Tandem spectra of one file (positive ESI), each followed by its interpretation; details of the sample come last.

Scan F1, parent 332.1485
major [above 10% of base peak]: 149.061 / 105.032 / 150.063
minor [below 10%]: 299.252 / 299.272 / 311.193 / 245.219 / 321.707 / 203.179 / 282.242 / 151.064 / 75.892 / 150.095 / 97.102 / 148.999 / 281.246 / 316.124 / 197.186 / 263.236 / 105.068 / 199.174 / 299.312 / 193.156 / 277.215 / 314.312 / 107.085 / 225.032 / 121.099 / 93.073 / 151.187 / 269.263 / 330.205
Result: Best ion formula, uncertain: C18H22NO5+. Estimated probability 0.63. RT 5.6 min.
Fragment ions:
97.102 C7H13+
105.032 C7H5O+
149.061 C9H9O2+

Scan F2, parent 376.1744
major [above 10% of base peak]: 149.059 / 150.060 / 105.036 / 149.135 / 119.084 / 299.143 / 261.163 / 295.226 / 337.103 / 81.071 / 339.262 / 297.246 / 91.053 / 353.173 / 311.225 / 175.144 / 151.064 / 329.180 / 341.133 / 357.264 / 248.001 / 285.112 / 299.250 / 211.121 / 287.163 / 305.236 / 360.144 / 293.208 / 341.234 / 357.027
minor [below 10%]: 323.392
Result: Best ion formula, uncertain: C20H26NO6+. Some main peaks are unassigned, so the spectrum may be mixed. RT 5.6 min.

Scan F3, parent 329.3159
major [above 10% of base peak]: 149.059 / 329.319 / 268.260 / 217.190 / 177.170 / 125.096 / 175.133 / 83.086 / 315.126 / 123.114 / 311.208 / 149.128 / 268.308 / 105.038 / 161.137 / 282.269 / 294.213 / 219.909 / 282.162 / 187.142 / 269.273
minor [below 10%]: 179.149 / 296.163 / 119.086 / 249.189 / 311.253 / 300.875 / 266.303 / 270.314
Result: Best ion formula, uncertain: C19H41N2O2+. This scan alone may not settle the call. RT 5.6 min.

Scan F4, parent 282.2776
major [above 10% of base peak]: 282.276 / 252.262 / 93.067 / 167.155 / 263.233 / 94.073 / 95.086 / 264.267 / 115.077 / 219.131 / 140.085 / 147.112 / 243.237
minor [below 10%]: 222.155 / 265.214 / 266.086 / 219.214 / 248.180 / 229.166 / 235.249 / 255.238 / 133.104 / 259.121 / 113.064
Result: Ion formula C18H36NO+; adduct and structure open. This scan alone may not settle the call. RT 5.7 min.

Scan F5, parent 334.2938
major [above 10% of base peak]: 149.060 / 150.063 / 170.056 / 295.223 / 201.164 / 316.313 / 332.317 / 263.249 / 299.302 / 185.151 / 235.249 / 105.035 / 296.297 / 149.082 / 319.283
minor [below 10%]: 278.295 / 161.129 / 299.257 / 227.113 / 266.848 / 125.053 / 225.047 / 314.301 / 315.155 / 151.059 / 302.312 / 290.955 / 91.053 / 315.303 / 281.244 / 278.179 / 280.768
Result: Best ion formula, uncertain: C18H40NO4+. This scan alone may not settle the call. RT 5.7 min.

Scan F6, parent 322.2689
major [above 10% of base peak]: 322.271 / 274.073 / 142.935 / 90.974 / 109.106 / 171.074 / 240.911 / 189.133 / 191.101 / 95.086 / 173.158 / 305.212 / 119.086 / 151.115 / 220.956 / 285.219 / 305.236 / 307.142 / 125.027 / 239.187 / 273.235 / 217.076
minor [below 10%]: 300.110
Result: Best ion formula, uncertain: C18H37NNaO2+. Another ion of the same compound would help confirm this. Some main peaks are unassigned, so the spectrum may be mixed. RT 5.7 min.

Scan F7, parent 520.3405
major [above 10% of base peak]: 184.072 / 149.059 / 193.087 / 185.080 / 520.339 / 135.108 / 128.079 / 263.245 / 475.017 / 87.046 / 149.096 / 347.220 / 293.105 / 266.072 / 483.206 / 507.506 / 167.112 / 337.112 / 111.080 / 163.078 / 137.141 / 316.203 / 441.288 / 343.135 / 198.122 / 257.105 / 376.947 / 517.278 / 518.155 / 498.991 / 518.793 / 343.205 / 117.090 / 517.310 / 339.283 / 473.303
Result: Best ion formula, uncertain: C26H51NO7P+. RT 5.8 min.

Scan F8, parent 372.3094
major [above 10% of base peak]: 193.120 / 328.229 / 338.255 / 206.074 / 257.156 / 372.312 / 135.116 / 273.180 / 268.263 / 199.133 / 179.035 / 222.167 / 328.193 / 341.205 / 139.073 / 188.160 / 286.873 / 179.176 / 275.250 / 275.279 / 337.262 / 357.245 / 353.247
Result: Best ion formula, uncertain: C21H42NO4+. This scan alone may not settle the call. Some main peaks are unassigned, so the spectrum may be mixed. RT 5.8 min.

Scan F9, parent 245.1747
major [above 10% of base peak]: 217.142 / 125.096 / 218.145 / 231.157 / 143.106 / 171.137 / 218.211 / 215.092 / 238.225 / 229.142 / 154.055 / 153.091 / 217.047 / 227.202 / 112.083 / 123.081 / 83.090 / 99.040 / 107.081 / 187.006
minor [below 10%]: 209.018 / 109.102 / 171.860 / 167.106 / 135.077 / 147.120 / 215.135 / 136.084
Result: [M+H]+ of C13H24O4; best candidate, uncertain: Diethyl azelate, CCOC(=O)CCCCCCCC(=O)OCC. Class: Fatty Acyls. Estimated probability 0.63. RT 5.8 min.
Chance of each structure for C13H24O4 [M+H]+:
Diethyl azelate, CCOC(=O)CCCCCCCC(=O)OCC (0.63)
diethyl 3-butan-2-ylpentanedioate, CCOC(=O)CC(CC(=O)OCC)C(C)CC (0.03)
other (0.34)
Fragment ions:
109.102 C8H13+
123.081 C8H11O+
125.096 C8H13O+
143.106 C8H15O2+
167.106 C10H15O2+ (C3H10O2 lost)
171.137 C10H19O2+ (C3H6O2 lost)
217.142 C11H21O4+ (C2H4 lost)
229.142 C12H21O4+ (CH4 lost)
231.157 C12H23O4+ (CH2 lost)

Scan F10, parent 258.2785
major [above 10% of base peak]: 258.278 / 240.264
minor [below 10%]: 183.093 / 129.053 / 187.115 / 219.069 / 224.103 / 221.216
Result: Best ion formula, uncertain: C16H36NO+. This scan alone may not settle the call. RT 5.8 min.

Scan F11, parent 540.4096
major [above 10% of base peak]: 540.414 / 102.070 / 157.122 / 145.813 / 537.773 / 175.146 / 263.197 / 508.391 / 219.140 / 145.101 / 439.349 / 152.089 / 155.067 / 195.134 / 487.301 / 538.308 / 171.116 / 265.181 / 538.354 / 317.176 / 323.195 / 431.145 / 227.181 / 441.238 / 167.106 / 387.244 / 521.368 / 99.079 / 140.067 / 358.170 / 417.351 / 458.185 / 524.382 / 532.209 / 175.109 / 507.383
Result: Ion formula C27H58NO9+; adduct and structure open. This scan alone may not settle the call. Some main peaks are unassigned, so the spectrum may be mixed. RT 5.9 min.

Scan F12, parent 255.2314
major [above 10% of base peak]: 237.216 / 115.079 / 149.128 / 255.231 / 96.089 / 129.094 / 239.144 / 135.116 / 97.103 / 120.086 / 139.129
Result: Likely formula C16H30O2 ([M+H]+, ion C16H31O2+). Some main peaks are unassigned, so the spectrum may be mixed. RT 5.9 min.

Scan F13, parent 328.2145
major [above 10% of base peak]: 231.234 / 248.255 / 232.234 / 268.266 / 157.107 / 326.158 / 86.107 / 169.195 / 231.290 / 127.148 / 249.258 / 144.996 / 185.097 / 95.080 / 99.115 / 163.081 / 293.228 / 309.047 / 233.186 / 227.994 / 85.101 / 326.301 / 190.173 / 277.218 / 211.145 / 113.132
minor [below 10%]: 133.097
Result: Mass differences fit SO3 to 248.255. Low-mass fragments fit 169.195 C12H25+, 127.148 C9H19+, 113.132 C8H17+, 99.115 C7H15+, 85.101 C6H13+. RT 5.9 min.

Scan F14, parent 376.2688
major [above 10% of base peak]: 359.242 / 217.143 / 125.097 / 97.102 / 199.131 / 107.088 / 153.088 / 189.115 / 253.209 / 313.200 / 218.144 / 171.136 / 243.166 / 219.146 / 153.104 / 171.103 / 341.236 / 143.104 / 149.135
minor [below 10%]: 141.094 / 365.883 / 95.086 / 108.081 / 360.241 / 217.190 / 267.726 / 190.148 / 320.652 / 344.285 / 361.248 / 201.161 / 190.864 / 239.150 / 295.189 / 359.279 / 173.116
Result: Mass differences fit NH3 to 359.242. Low-mass fragments fit 125.097 C8H13O+, 108.081 C7H10N+, 97.102 C7H13+, 95.086 C7H11+. RT 5.9 min.

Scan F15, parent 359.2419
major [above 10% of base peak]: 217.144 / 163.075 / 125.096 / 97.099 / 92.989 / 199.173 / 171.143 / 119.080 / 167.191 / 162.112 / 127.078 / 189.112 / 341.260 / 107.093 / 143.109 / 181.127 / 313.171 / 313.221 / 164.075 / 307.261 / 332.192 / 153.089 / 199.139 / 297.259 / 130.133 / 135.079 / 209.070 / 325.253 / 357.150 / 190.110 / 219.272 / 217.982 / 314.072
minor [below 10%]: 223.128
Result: Mass differences fit H2S to 325.253. Low-mass fragments fit 130.133 C6H16N3+. RT 5.9 min.

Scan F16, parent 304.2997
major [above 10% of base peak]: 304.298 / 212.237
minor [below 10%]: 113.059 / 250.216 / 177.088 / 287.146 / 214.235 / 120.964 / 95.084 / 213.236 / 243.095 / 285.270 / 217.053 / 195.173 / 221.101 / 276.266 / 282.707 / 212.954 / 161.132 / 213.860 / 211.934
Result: Best ion formula, uncertain: C21H38N+. RT 6.0 min.

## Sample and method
Organism: Homo sapiens
Instrument: maXis
Clinical group: healthy
Treatment: common beauty products applied
Time: week 5.5
Method: C18 positive ESI, maXis Q-TOF
Material: skin swab, Face
Project: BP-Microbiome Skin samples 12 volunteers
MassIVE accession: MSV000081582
